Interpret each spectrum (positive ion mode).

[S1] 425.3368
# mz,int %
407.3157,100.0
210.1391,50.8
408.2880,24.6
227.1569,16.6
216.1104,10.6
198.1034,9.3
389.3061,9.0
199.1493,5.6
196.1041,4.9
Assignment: Tentative composition C24H45N2O4+. A better scan would help confirm this. Much of the strong signal is not assigned to this ion. Retention time: 8.9 min.

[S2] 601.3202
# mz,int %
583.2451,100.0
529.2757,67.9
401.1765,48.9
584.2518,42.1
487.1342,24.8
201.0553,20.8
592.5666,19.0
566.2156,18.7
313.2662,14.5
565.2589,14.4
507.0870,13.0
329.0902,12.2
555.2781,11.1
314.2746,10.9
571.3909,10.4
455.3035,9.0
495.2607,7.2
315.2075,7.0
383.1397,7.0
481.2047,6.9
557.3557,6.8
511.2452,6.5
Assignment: The ion is C30H49O12+. A better scan would help confirm this. Much of the strong signal is not assigned to this ion. Retention time: 9.3 min.

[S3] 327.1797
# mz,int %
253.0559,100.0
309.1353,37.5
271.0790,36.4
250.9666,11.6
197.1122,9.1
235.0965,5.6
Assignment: Tentative composition C17H27O6+. A better scan would help confirm this. Much of the strong signal is not assigned to this ion. Retention time: 9.1 min.

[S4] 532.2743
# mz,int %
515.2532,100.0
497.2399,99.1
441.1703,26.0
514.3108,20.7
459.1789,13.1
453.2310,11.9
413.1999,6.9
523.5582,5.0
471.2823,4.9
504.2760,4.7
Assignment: Tentative composition C25H42NO11+. Another ion of the same compound would help confirm this. Retention time: 8.7 min.

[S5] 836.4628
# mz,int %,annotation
201.1121,100.0,C10H17O4+
111.0441,58.8,C6H7O2+
129.0546,55.3,C6H9O3+
183.1015,37.3,C10H15O3+
101.0597,18.7,C5H9O2+
255.1591,11.6,C14H23O4+
147.0651,9.9,C6H11O4+
Assignment: C40H70NO17+; most likely C40H66O17 as [M+NH4]+. No structure assigned. (p = 0.81). Retention time: 9.4 min.
Possible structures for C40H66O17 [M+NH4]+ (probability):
  O=C(O)CCCCC(=O)OCCCCOC(=O)CCCCC(=O)OCCCCOC(=O)CCCCC(=O)OCCCCOC(=O)CCCCC(=O)OCCCCO (in silico) (0.20)
  something else (0.80)

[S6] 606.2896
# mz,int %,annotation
113.0595,100.0,C6H9O2+
209.1167,39.3,C12H17O3+
173.0958,29.9,C12H13O+
135.0801,10.2,C9H11O+
133.0645,5.2,C9H9O+
Assignment: C31H44NO11+; most likely C31H40O11 as [M+NH4]+. No structure assigned. Class: Benzene and substituted derivatives. (p = 0.80). Retention time: 9.1 min.

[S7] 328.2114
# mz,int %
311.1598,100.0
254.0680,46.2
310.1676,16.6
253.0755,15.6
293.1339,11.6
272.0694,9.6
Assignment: Tentative composition C17H30NO5+. A better scan would help confirm this. Much of the strong signal is not assigned to this ion. Retention time: 9.0 min.

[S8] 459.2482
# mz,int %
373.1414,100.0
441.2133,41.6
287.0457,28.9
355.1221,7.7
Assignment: The ion is C25H35N2O6+. A better scan would help confirm this. Retention time: 9.4 min.

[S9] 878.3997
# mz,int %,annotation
173.0805,100.0,C8H13O4+
345.1537,50.4,C16H25O8+
155.0700,35.2,C8H11O3+
217.1066,12.5,C10H17O5+
517.2267,8.1,C24H37O12+
Assignment: Tentative composition C40H64NO20+. (p = 0.68). Retention time: 9.4 min.

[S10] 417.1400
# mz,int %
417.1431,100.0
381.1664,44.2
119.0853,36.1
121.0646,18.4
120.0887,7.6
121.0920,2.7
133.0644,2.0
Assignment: By mass alone: 121.0646 C8H9O+, 119.0853 C9H11+. Retention time: 9.1 min.

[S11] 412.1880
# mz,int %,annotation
227.0830,100.0,C12H16ClO2+ (piece *C(C)(C)c1ccc(OCC(O)CCl)cc1)
209.1169,33.2,C12H17O3+ (piece *C(C)(C)c1ccc(OCC(O)CO)cc1)
135.0802,16.4,C9H11O+
133.0646,7.7,C9H9O+
Assignment: [M+NH4]+ of C21H27ClO5, probably CC(C)(c1ccc(OCC(O)CO)cc1)c1ccc(OCC(O)CCl)cc1. Class: Benzene and substituted derivatives. (p = 0.84). Retention time: 8.9 min.
Possible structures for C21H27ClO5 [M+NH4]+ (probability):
  CC(C)(c1ccc(OCC(O)CO)cc1)c1ccc(OCC(O)CCl)cc1 (0.84)
  something else (0.16)

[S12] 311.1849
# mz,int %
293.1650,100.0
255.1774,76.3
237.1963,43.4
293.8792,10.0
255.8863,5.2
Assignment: Tentative composition C17H27O5+. A better scan would help confirm this. Much of the strong signal is not assigned to this ion. Retention time: 9.4 min.

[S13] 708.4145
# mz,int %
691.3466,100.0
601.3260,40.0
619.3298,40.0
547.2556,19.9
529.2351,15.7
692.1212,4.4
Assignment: The ion is C34H62NO14+. A better scan would help confirm this. Much of the strong signal is not assigned to this ion. Retention time: 9.2 min.

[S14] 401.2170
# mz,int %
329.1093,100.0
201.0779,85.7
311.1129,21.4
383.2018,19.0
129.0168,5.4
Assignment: The ion is C20H33O8+. A better scan would help confirm this. Much of the strong signal is not assigned to this ion. Retention time: 9.5 min.

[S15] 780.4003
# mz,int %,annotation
187.0961,100.0,C9H15O4+
373.1848,66.5,C18H29O8+
245.1379,34.4,C12H21O5+
227.1273,20.0,C12H19O4+
169.0857,19.6,C9H13O3+
559.2736,14.0,C27H43O12+
111.0439,13.1,C6H7O2+
431.2269,12.3,C21H35O9+
Assignment: C36H62NO17+; most likely C36H58O17 as [M+NH4]+. No structure assigned. (p = 0.75). Retention time: 9.0 min.

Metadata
Species: Homo sapiens
MS platform: LTQ Orbitrap Velos
Preparation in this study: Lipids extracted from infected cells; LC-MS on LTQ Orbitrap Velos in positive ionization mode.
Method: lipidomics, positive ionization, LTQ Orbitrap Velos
Dose: MOI 5
Time: 0 h post-infection
Strain: 2B4
Material: cells
Treatment: mock infection
Dataset: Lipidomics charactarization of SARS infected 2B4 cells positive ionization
